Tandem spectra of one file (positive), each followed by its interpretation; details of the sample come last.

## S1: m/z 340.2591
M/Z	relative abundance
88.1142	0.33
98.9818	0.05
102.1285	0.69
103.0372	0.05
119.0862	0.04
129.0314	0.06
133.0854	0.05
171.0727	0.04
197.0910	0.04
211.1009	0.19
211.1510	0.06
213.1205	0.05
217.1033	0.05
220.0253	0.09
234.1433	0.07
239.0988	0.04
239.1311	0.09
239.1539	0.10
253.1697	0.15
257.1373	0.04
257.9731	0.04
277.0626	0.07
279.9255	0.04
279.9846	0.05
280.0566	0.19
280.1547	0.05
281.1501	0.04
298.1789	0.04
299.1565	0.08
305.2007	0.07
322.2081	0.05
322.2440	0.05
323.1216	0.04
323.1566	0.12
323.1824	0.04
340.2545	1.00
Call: Fragments with one fitting formula: 119.0862 C9H11+, 102.1285 C6H16N+. No confident formula. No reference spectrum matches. Retention time: 711 s.

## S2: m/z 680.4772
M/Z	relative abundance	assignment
439.1994	0.06
495.2683	0.24	C30H40O4P+
551.3255	0.21	C34H48O4P+
607.3895	0.34	C38H56O4P+
663.4544	1.00	C42H64O4P+
680.4738	0.12	C42H67NO4P+ (precursor)
Call: [M+NH4]+ of C42H63O4P; probably Tris(2,4-di-tert-butylphenyl)phosphate, CC(C)(C)c1ccc(OP(=O)(Oc2ccc(C(C)(C)C)cc2C(C)(C)C)Oc2ccc(C(C)(C)C)cc2C(C)(C)C)c(C(C)(C)C)c1 or a near isomer. Likely class: Organic phosphoric acids and derivatives. (p = 0.78). Retention time: 745 s.
Structure candidates for C42H63O4P [M+NH4]+, most likely first: 0.36 Tris(2,4-di-tert-butylphenyl)phosphate, CC(C)(C)c1ccc(OP(=O)(Oc2ccc(C(C)(C)C)cc2C(C)(C)C)Oc2ccc(C(C)(C)C)cc2C(C)(C)C)c(C(C)(C)C)c1 | 0.04 tris(3,5-ditert-butylphenyl) phosphate, CC(C)(C)c1cc(OP(=O)(Oc2cc(C(C)(C)C)cc(C(C)(C)C)c2)Oc2cc(C(C)(C)C)cc(C(C)(C)C)c2)cc(C(C)(C)C)c1 | 0.60 other

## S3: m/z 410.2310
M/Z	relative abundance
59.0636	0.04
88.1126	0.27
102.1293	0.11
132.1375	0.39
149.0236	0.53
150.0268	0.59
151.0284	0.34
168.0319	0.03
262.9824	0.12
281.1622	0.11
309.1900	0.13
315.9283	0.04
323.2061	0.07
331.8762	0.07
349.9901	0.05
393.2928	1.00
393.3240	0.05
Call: Fragments with one fitting formula: 132.1375 C7H18NO+, 88.1126 C5H14N+. No confident formula. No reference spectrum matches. Retention time: 749 s.

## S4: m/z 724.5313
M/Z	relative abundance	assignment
119.0858	0.01
269.2260	0.01
279.2621	0.01
361.2750	0.16	C23H37O3+
364.2606	0.10	C18H39NO4P+
484.2694	0.02
495.2554	0.01
552.3348	0.01
583.5074	0.07	C39H67O3+
608.4046	0.02	C34H59NO6P+
609.5196	0.01
626.5322	0.01
664.4532	0.09
664.5001	0.01
665.4575	0.01
665.4728	0.01
681.4579	0.01
706.5240	0.02
707.4864	0.03
724.5268	1.00	C41H75NO7P+ (precursor)
Call: Tentatively the lipid PE O-36:5 (C41H74NO7P, [M+H]+). (p = 0.54). Retention time: 752 s.

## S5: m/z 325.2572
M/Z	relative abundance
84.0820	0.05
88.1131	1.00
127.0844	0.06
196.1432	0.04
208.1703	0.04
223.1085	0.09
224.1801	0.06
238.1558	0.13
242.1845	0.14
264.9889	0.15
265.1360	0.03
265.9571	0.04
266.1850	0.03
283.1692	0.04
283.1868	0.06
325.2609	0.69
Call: Fragments with one fitting formula: 88.1131 C5H14N+, 84.0820 C5H10N+. No confident formula. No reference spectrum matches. Retention time: 764 s.

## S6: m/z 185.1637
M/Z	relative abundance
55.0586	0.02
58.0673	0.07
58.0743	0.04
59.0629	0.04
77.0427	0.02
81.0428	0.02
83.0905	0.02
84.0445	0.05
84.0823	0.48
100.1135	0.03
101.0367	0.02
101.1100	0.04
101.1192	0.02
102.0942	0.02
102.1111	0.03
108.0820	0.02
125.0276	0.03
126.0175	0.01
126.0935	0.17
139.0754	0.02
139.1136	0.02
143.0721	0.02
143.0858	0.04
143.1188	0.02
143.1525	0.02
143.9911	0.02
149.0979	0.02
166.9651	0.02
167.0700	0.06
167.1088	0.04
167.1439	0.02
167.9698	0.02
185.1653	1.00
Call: Tentative composition C10H21N2O+. The call may need more than this one scan. Retention time: 771 s.

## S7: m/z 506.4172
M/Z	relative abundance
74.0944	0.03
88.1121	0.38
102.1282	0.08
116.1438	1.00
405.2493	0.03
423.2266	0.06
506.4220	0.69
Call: Fragments with one fitting formula: 116.1438 C7H18N+, 102.1282 C6H16N+, 88.1121 C5H14N+. Ranked ion formulas (unconfirmed): C31H56NO4+ 0.26. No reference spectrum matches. Retention time: 774 s.

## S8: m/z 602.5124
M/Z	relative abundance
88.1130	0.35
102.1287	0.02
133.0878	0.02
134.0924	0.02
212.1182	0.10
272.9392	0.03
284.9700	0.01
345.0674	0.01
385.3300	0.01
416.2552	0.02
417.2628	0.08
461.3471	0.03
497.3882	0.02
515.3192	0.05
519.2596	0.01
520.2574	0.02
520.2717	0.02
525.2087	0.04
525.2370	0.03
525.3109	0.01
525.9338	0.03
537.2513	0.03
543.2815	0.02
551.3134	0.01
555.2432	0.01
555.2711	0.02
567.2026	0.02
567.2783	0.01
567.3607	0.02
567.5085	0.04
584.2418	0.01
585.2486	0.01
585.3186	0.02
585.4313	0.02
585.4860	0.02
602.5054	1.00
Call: Fragments with one fitting formula: 102.1287 C6H16N+, 88.1130 C5H14N+. No confident formula. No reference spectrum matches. Retention time: 799 s.

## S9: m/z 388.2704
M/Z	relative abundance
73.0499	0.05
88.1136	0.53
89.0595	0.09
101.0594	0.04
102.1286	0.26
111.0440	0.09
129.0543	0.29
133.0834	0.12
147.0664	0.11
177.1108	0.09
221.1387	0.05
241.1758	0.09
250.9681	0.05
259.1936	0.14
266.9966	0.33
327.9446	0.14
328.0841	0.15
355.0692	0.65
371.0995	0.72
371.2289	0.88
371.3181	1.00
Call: Fragments with one fitting formula: 102.1286 C6H16N+, 89.0595 C4H9O2+. No confident formula. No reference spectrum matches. Retention time: 811 s.

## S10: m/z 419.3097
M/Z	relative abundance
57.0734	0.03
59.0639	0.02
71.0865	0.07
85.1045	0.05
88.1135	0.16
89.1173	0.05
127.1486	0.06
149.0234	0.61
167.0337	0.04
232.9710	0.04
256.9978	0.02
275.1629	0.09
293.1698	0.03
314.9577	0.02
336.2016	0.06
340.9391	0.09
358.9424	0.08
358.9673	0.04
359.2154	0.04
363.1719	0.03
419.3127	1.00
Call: Fragments with one fitting formula: 127.1486 C9H19+, 71.0865 C5H11+. No confident formula. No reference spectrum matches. Retention time: 820 s.

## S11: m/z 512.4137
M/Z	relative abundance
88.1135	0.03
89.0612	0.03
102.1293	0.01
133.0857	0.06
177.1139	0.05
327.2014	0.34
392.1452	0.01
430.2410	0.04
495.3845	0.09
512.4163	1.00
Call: No confident formula. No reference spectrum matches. Retention time: 844 s.

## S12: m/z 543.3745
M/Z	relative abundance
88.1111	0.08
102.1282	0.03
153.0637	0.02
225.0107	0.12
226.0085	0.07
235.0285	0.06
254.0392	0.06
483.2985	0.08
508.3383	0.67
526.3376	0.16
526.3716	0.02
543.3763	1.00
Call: Precursor loses H2O + NH3 to 508.3383. Fragments with one fitting formula: 88.1111 C5H14N+. No confident formula. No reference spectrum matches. Retention time: 859 s.

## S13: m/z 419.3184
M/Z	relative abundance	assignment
57.0720	0.04
59.0639	0.05
71.0881	0.07
85.1025	0.05
88.1133	0.11
89.1179	0.05
103.1328	0.01
127.1515	0.05
149.0224	0.46	C8H5O3+
254.9805	0.01
256.9951	0.07
275.1653	0.08	C17H23O3+
293.1851	0.07
314.9781	0.04
336.2130	0.03
340.9371	0.04
358.9456	0.03
358.9622	0.03
358.9798	0.02
419.3149	1.00	C26H43O4+ (precursor)
Call: Likely formula C26H42O4 ([M+H]+, ion C26H43O4+). Likely class: Benzene and substituted derivatives. A better scan would help confirm this. (p = 0.88). Retention time: 870 s.
Structure candidates for C26H42O4 [M+H]+, most likely first: 0.30 Diisononyl phthalate, CC(C)CCCCCCOC(=O)c1ccccc1C(=O)OCCCCCCC(C)C | 0.07 Bis(3,5,5-trimethylhexyl) phthalate, CC(CCOC(=O)c1ccccc1C(=O)OCCC(C)CC(C)(C)C)CC(C)(C)C | 0.03 Dinonyl phthalate, CCCCCCCCCOC(=O)c1ccccc1C(=O)OCCCCCCCCC | 0.03 bis(4,6-dimethylheptyl) benzene-1,2-dicarboxylate, CC(C)CC(C)CCCOC(=O)c1ccccc1C(=O)OCCCC(C)CC(C)C | 0.57 other

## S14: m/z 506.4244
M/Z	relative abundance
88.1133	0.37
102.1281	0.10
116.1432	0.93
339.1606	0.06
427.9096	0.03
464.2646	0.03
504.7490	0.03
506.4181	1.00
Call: Fragments with one fitting formula: 116.1432 C7H18N+, 102.1281 C6H16N+. No confident formula. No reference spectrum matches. Retention time: 872 s.

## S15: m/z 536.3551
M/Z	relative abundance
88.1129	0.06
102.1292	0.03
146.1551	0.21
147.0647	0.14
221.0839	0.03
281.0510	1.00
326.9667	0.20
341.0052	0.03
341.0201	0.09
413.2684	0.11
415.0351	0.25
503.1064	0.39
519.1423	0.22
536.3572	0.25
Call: Likely siloxane background ion. (p = 0.95). Retention time: 942 s.

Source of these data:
Run type: pooled QC
Dataset: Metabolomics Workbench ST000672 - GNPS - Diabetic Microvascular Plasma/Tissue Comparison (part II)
